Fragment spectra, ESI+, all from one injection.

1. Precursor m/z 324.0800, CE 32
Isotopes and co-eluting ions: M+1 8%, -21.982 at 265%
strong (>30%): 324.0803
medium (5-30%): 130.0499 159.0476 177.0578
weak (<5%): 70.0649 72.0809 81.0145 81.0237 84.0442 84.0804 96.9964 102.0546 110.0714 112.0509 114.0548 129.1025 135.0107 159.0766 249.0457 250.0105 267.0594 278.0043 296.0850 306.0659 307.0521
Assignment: Composition C11H15N3NaO7+; not identified further. This ion alone may not settle the call. Retention time: 1.4 min.

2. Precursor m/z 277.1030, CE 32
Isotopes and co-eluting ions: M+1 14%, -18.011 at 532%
strong (>30%): 84.0445 [C4H6NO+] 130.0501 [C5H8NO3+] 148.0606 [C5H10NO4+] 241.0819 [C10H13N2O5+] 259.0919 [C10H15N2O6+]
medium (5-30%): 84.0812 [C5H10N+] 102.0550 [C4H8NO2+] 110.0710 124.9910 129.1006 143.0017 161.0124 161.0460 195.0764 [C9H11N2O3+] 205.0018 213.0856 234.9520 248.9908 258.9849
weak (<5%): 56.9652 84.9598 98.9754 167.0811 [C8H11N2O2+] 179.0575 223.0138 241.1363 267.0022 273.9693
Assignment: Tentatively Glu-glu, NC(CCC(=O)O)C(=O)NC(CCC(=O)O)C(=O)O or a related isomer (C10H16N2O7, [M+H]+). Likely class: Carboxylic acids and derivatives. Retention time: 1.4 min.
Ranked candidates for C10H16N2O7 [M+H]+: Glu-glu, NC(CCC(=O)O)C(=O)NC(CCC(=O)O)C(=O)O (0.62); .gamma.-Glutamyl-L-glutamic Acid, NC(CCC(=O)NC(CCC(=O)O)C(=O)O)C(=O)O (0.03); not listed (0.35)

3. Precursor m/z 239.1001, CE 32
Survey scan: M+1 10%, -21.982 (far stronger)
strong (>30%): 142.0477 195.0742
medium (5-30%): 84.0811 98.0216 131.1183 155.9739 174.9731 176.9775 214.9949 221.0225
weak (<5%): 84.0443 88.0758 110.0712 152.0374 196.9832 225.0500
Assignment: Low-mass fragments fit 131.1183 C6H15N2O+, 84.0811 C5H10N+. Ranked ion formulas (unconfirmed): C9H16N2NaO4+ (55% of fragment height). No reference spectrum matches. Retention time: 1.4 min.

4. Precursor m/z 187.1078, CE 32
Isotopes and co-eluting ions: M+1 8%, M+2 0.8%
strong (>30%): 116.0707 [C5H10NO2+]
medium (5-30%): 70.0652 [C4H8N+] 187.1084 [precursor]
Assignment: Tentatively Alanyl-proline, CC(N)C(=O)N1CCCC1C(=O)O or a related isomer (C8H14N2O3, [M+H]+). Likely class: Carboxylic acids and derivatives. Retention time: 1.4 min.
Ranked candidates for C8H14N2O3 [M+H]+: Alanyl-proline, CC(N)C(=O)N1CCCC1C(=O)O (0.69); 1-[2-(methylamino)acetyl]pyrrolidine-2-carboxylic acid, CNCC(=O)N1CCCC1C(=O)O (0.03); not listed (0.28)

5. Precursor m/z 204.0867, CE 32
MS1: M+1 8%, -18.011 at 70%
strong (>30%): 85.0285 [C4H5O2+] 126.0551 [C6H8NO2+] 138.0550 [C7H8NO2+] 144.0656 [C6H10NO3+]
medium (5-30%): 60.0811 [C3H10N+] 84.0444 [C4H6NO+] 96.0442 [C5H6NO+] 98.0602 [C5H8NO+] 112.1122 113.1155 129.1387 130.1421 140.0015 145.0494 [C6H9O4+] 168.0656 [C8H10NO3+] 186.0069 186.0762 [C8H12NO4+] 204.0853 [precursor]
weak (<5%): 60.0444 [C2H6NO+] 97.0281 109.0279 127.0384 167.9975 185.9274
Assignment: Likely N-acetylglucosamine, CC(=O)NC1C(O)OC(CO)C(O)C1O or a close isomer (C8H15NO6, [M+H-H2O]+). Likely class: Organooxygen compounds. Retention time: 1.4 min.
Ranked candidates for C8H15NO6 [M+H-H2O]+: N-acetylglucosamine, CC(=O)NC1C(O)OC(CO)C(O)C1O (0.44); N-Acetyl-D-Mannosamine, CC(=O)NC(C=O)C(O)C(O)C(O)CO (0.05); not listed (0.51)

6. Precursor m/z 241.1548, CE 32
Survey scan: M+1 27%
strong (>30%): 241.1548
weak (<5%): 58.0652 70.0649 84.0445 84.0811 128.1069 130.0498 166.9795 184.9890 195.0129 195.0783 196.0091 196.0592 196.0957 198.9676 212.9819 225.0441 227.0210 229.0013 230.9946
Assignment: Composition C12H21N2O3+; not identified further. This scan alone may not settle the call. Retention time: 1.4 min.

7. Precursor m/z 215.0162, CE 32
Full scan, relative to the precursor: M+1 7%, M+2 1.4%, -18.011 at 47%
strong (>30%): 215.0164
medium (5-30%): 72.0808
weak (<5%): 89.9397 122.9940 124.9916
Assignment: Reads as inorganic or metal-containing ion. This scan alone may not settle the call. Retention time: 1.4 min.

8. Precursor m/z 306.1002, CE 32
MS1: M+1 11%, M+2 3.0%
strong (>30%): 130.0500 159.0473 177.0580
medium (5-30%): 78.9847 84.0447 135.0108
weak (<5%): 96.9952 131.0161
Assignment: Mass differences fit C5H7NO3 to 177.0580. Ranked ion formulas (unconfirmed): C12H20NO6S+ (91% of fragment height). If right, neutral C12H19NO6S, [M+H]+. If C12H20NO6S+: fragment formulas: 177.0580 C7H13O3S+, 159.0473 C7H11O2S+, 135.0108 C4H7O3S+, 130.0500 C5H8NO3+, 96.9952 CH5O3S+, 84.0447 C4H6NO+, 78.9847 CH3O2S+. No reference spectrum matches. Retention time: 1.4 min.

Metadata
Source: Homo sapiens
MS platform: Thermo Q Exactive HF-X Orbitrap
Material: seminal plasma
Birth outcome: Live birth
Clinical group: normal semen quality
This injection: seminal quality: NSQ; chromatography: Reversed phase; Acquity UPLC HSS T3 C18 (100 x 2.1mm, 1.8um)
Study: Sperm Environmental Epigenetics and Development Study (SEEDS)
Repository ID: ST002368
